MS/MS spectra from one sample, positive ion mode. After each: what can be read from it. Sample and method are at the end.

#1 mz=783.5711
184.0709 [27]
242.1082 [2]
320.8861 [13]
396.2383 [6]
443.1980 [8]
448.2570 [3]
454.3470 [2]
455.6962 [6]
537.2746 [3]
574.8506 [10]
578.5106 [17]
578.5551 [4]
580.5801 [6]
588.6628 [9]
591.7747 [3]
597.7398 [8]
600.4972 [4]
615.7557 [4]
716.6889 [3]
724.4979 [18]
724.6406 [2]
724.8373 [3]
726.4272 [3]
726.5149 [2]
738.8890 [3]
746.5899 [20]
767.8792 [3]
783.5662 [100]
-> Tentative composition C42H82NNaO8P+. What was isolated is the M+1 isotope of that ion. It comes off at 22.9 min.

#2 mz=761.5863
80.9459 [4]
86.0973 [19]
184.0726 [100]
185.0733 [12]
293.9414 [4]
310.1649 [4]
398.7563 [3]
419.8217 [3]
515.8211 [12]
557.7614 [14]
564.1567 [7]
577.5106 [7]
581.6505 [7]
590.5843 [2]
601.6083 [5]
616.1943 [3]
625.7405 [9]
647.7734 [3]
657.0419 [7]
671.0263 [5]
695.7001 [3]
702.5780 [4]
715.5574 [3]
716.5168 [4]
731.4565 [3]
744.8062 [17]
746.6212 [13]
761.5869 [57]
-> Tentative composition C42H83NO8P+. What was isolated is the M+1 isotope of that ion. It comes off at 22.9 min.

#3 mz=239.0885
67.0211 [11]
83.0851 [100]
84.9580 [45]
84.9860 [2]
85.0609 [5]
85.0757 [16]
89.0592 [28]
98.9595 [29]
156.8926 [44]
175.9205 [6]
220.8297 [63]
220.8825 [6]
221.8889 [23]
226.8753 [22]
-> No confident match or formula. It comes off at 23.0 min.

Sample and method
Source: Homo sapiens
MS platform: 6540 Q-TOF LC/MS
Time: 16 h
Material: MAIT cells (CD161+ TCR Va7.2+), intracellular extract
Treatment: IL-12/IL-18 cytokines
Dataset: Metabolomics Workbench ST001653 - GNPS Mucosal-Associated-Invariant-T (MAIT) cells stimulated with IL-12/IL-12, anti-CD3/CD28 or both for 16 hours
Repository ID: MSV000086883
